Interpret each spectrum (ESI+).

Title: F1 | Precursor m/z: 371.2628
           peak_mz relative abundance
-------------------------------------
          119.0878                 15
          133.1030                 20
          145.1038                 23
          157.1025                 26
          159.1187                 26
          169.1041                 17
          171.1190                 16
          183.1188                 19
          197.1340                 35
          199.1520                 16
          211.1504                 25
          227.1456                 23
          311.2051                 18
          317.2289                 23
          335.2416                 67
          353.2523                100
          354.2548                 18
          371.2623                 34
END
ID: C24H35O3+; most likely C24H38O5 as [M+H-2H2O]+. No structure assigned. Likely class: Steroids and steroid derivatives. tR 4.9 min.
Chance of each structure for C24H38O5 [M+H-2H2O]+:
CC(CCC(=O)O)C1CCC2C3C(=CC(O)C12C)C1(C)CCC(O)CC1CC3O (0.12)
CC(CCC(=O)O)C1CCC2C3C(=O)C(O)C4CC(O)CCC4(C)C3CCC12C (0.10)
CC(CCC(=O)O)C1CCC2C3C(O)C=C4CC(O)CCC4(C)C3C(O)CC12C (0.03)
something else (0.75)

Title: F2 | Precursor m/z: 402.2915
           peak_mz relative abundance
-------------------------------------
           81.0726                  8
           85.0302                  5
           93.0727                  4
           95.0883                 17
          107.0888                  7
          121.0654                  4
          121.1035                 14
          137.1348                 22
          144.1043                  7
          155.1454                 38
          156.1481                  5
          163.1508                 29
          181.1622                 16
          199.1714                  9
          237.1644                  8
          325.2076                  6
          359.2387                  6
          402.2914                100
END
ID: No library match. No formula scored well. Fragments with one fitting formula: 155.1454 C10H19O+, 144.1043 C7H14NO2+, 137.1348 C10H17+, 121.1035 C9H13+, 85.0302 C4H5O2+. tR 4.6 min.

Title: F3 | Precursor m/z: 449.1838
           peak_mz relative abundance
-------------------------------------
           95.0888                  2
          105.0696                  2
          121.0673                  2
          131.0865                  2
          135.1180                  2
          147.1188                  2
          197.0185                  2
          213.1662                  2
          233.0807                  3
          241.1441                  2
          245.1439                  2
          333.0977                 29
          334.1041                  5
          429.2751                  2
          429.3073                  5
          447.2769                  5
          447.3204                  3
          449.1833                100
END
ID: Ion formula probably C21H30NaO9+. This scan alone may not settle the call. tR 5.1 min.

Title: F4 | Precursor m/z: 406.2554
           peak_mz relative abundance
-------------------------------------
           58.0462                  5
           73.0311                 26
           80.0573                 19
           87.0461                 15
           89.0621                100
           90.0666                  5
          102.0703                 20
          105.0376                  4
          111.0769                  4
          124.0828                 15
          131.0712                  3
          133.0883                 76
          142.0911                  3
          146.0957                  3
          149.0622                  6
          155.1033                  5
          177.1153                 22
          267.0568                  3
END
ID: Ion formula probably C23H36NO5+. This scan alone may not settle the call. Much of the strong signal is not assigned to this ion. tR 3.7 min.

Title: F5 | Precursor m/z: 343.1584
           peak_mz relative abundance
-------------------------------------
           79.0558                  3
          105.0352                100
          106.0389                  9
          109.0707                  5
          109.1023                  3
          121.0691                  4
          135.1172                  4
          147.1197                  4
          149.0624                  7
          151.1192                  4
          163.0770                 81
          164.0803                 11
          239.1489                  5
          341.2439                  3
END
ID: [M+H]+ of C20H22O5; best candidate, uncertain: Di(propylene glycol) dibenzoate, CC(COCC(C)OC(=O)c1ccccc1)OC(=O)c1ccccc1. tR 5.1 min.
Chance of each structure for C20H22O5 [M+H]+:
Di(propylene glycol) dibenzoate, CC(COCC(C)OC(=O)c1ccccc1)OC(=O)c1ccccc1 (0.59)
2-(2-benzoyloxypropoxy)propyl benzoate, CC(COC(=O)c1ccccc1)OCC(C)OC(=O)c1ccccc1 (0.11)
3-(3-benzoyloxypropoxy)propyl benzoate, O=C(OCCCOCCCOC(=O)c1ccccc1)c1ccccc1 (0.10)
2-(1-benzoyloxypropan-2-yloxy)propyl benzoate, CC(COC(=O)c1ccccc1)OC(C)COC(=O)c1ccccc1 (0.09)
something else (0.11)

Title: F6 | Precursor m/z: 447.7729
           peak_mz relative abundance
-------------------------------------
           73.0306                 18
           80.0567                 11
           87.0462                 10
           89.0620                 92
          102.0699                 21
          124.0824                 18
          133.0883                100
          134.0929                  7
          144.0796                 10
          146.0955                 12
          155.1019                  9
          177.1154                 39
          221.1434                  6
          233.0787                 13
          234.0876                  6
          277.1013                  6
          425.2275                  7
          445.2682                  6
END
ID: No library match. No formula scored well. Fragments with one fitting formula: 89.0620 C4H9O2+, 87.0462 C4H7O2+, 73.0306 C3H5O2+. Possible markers: 89.0620 (polyethylene glycol unit). tR 3.8 min.

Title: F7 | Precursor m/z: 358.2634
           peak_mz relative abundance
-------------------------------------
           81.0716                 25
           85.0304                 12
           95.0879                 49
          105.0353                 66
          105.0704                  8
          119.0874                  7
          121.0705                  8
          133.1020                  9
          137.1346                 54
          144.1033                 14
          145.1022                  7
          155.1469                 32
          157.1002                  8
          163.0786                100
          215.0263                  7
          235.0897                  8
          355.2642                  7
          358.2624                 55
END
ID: C19H36NO5+; most likely C19H35NO5 as [M+H]+. No structure assigned. tR 4.7 min.

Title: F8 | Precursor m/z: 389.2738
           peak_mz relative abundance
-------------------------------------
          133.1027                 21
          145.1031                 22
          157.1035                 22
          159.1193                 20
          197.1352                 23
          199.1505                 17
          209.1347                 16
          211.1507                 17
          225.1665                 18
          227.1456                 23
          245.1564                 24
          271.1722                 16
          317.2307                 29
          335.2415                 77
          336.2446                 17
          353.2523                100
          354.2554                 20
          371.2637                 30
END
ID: [M+H-H2O]+ of C24H38O5, probably 7-Ketodeoxycholic acid, CC(CCC(=O)O)C1CCC2C3C(=O)CC4CC(O)CCC4(C)C3CC(O)C12C. Likely class: Steroids and steroid derivatives. tR 4.9 min.
Chance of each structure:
7-Ketodeoxycholic acid, CC(CCC(=O)O)C1CCC2C3C(=O)CC4CC(O)CCC4(C)C3CC(O)C12C as [M+H-H2O]+ (0.75)
9(11),(5beta)-Cholenic acid-3alpha-ol-12-one, CC(CCC(=O)O)C1CCC2C3CCC4CC(O)CCC4(C)C3=CC(=O)C12C as [M+H]+ (0.04)
something else (0.21)

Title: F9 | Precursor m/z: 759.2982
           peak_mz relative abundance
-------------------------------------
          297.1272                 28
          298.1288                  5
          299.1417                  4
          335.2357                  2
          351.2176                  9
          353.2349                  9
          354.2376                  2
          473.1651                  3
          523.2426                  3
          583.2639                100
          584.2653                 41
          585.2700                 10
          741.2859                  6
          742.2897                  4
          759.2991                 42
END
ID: Ion formula probably C39H43N4O12+. This scan alone may not settle the call. tR 4.9 min.

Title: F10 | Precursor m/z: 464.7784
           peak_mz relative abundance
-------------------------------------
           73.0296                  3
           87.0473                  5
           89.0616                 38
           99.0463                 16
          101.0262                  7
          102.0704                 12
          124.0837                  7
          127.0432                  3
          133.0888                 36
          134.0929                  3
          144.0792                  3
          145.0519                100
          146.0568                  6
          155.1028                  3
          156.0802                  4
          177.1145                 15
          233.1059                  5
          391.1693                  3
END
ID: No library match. No formula scored well. Fragments with one fitting formula: 99.0463 C5H7O2+, 89.0616 C4H9O2+. Possible markers: 89.0616 (polyethylene glycol unit). tR 4.0 min.

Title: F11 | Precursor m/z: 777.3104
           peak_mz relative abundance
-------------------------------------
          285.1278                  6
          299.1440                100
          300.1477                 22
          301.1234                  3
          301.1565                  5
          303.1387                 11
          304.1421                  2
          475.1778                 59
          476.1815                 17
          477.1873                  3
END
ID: C39H45N4O13+; most likely C39H44N4O13 as [M+H]+. No structure assigned. Likely class: Tetrapyrroles and derivatives. tR 4.7 min.

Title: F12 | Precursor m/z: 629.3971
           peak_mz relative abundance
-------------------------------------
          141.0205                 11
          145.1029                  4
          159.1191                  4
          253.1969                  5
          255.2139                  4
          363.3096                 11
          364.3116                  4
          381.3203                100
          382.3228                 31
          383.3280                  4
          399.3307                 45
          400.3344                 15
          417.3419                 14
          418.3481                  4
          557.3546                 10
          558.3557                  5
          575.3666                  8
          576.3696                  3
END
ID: Ion formula C33H57O11+; adduct and structure open. This scan alone may not settle the call. tR 5.0 min.

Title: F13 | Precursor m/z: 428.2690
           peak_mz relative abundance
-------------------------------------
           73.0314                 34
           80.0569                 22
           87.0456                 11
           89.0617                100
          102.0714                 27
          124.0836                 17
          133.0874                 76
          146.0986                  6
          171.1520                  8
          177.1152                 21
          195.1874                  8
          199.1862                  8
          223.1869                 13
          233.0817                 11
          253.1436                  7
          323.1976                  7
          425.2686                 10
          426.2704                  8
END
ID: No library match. No formula scored well. Fragments with one fitting formula: 89.0617 C4H9O2+, 87.0456 C4H7O2+. Possible markers: 89.0617 (polyethylene glycol unit). tR 3.8 min.

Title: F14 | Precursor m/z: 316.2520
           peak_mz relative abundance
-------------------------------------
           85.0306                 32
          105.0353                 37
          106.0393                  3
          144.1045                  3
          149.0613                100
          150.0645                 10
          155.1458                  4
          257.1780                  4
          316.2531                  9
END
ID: Ion formula probably C17H34NO4+. tR 5.0 min.

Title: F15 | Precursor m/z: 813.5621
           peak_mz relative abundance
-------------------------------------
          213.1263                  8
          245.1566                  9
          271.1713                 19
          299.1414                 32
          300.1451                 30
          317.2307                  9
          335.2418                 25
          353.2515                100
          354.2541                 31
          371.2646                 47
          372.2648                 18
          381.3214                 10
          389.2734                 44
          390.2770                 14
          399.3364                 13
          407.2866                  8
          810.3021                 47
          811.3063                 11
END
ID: Ion formula C48H77O10+; adduct and structure open. This scan alone may not settle the call. tR 4.9 min.

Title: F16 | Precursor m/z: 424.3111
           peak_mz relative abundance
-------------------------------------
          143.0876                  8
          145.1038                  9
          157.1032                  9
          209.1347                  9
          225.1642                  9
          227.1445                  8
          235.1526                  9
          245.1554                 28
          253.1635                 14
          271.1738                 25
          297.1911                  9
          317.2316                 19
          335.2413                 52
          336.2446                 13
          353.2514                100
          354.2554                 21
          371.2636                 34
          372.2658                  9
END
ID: [M+NH4]+ of C24H38O5; best candidate, uncertain: 7-Ketodeoxycholic acid, CC(CCC(=O)O)C1CCC2C3C(=O)CC4CC(O)CCC4(C)C3CC(O)C12C. tR 4.9 min.
Chance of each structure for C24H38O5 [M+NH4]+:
7-Ketodeoxycholic acid, CC(CCC(=O)O)C1CCC2C3C(=O)CC4CC(O)CCC4(C)C3CC(O)C12C (0.65)
something else (0.35)

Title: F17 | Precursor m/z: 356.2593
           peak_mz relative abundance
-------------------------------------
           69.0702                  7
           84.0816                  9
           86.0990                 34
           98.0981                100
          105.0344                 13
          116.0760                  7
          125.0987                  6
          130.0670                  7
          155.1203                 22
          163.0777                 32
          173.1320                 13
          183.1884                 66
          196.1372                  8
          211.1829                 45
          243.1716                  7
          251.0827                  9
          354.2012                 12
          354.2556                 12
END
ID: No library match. No formula scored well. Fragments with one fitting formula: 155.1203 C8H15N2O+, 98.0981 C6H12N+, 84.0816 C5H10N+, 69.0702 C5H9+. tR 3.7 min.

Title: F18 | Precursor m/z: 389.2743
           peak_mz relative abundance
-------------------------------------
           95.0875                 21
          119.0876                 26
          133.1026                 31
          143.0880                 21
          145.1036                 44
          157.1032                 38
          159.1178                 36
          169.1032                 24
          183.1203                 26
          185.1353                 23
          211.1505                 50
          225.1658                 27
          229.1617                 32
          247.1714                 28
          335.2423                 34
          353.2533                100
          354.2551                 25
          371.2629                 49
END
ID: [M+H-2H2O]+ of C24H40O6; probably CC(CCC(=O)O)C1CCC2C3C(O)C(O)C4CC(O)CCC4(C)C3CC(O)C12C or a near isomer. tR 4.7 min.
Chance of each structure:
3beta,7alpha,12alpha-Trihydroxychol-5-en-24-oic Acid, CC(CCC(=O)O)C1CCC2C3C(O)C=C4CC(O)CCC4(C)C3CC(O)C12C as [M+H-H2O]+ (0.11)
CC(CCC(=O)O)C1CCC2C3C(O)C(O)C4CC(O)CCC4(C)C3CC(O)C12C as [M+H-2H2O]+ (0.05)
CC(CCC(=O)O)C1CCC2C3C(=O)C(O)C4CC(O)CCC4(C)C3CCC12C as [M+H-H2O]+ (0.04)
something else (0.80)

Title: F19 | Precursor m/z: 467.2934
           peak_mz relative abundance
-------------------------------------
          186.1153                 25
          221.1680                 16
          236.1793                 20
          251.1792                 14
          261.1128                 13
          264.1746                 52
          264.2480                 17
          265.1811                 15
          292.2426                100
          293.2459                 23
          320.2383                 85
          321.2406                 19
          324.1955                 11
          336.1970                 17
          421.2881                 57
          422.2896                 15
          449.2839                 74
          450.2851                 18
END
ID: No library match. Tentative formulas, best first: C28H39N2O4+ (score 0.72, explains 96%). If right, neutral C28H38N2O4, [M+H]+. Mass differences fit H2O to 449.2839, CH2O2 to 421.2881. tR 4.5 min.

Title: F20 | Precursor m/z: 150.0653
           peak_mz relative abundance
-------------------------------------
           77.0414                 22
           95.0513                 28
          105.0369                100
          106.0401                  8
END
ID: Ion formula probably C7H8N3O+. This scan alone may not settle the call. Much of the strong signal is not assigned to this ion. tR 3.7 min.

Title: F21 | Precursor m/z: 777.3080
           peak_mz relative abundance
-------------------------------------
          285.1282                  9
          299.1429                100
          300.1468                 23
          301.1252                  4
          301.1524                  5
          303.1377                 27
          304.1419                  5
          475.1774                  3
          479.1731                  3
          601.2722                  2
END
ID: C39H45N4O13+; most likely C39H44N4O13 as [M+H]+. No structure assigned. tR 4.8 min.

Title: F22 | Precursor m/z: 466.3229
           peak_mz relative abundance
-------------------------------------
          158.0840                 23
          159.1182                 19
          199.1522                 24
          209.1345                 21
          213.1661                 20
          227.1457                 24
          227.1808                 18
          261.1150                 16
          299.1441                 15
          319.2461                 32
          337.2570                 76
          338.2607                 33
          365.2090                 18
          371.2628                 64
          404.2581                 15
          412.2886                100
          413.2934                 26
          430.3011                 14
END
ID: [M+H]+ of C26H43NO6; probably glycocholic acid, CC(CCC(=O)NCC(=O)O)C1CCC2C3C(O)CC4CC(O)CCC4(C)C3CC(O)C12C or a near isomer. Likely class: Steroids and steroid derivatives. This scan alone may not settle the call. tR 4.8 min.
Chance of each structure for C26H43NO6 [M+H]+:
glycocholic acid, CC(CCC(=O)NCC(=O)O)C1CCC2C3C(O)CC4CC(O)CCC4(C)C3CC(O)C12C (0.18)
CC(CCC(=O)NCC(=O)O)C1CCC2C3(O)CCC4CC(O)CCC4(C)C3CC(O)C12C (0.06)
glycohyocholic acid, CC(CCC(=O)NCC(=O)O)C1CCC2C3C(O)C(O)C4CC(O)CCC4(C)C3CCC12C (0.05)
CC(CCC(=O)NCC(=O)O)C1CCC2C3CC(O)C4C(O)CCCC4(C)C3CC(O)C12C (0.03)
something else (0.68)

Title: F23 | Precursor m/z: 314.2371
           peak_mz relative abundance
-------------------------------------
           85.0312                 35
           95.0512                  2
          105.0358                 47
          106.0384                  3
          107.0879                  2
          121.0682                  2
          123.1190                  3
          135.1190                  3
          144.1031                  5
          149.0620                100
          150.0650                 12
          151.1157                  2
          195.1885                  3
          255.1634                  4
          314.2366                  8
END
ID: Ion formula probably C17H32NO4+. This scan alone may not settle the call. tR 4.7 min.

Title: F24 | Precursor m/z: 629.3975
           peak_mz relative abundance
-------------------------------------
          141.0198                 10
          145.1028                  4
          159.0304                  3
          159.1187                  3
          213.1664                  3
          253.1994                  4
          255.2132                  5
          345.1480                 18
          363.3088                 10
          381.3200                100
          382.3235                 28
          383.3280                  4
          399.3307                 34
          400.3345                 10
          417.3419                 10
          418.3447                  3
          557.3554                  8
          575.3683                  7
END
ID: C33H57O11+; most likely C33H56O11 as [M+H]+. No structure assigned. tR 5.0 min.

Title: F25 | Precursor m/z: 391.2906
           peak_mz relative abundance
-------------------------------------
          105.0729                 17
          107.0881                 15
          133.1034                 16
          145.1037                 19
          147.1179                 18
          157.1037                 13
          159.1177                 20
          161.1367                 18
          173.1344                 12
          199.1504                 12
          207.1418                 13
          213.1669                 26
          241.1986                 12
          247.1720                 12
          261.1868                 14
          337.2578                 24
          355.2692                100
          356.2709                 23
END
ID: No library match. Tentative formulas, best first: C21H43O4S+ (score 0.21, explains 90%). Mass differences fit 2 H2O to 355.2692, 3 H2O to 337.2578. tR 4.6 min.

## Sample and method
Sample origin: Homo sapiens
Mass spectrometer: maXis
Preparation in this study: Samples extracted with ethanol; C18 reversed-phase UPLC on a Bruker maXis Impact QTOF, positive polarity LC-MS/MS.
Sample metadata: material: feces; clinical group: healthy late preterm infant; method: C18 RP-UPLC maXis Impact positive mode
MassIVE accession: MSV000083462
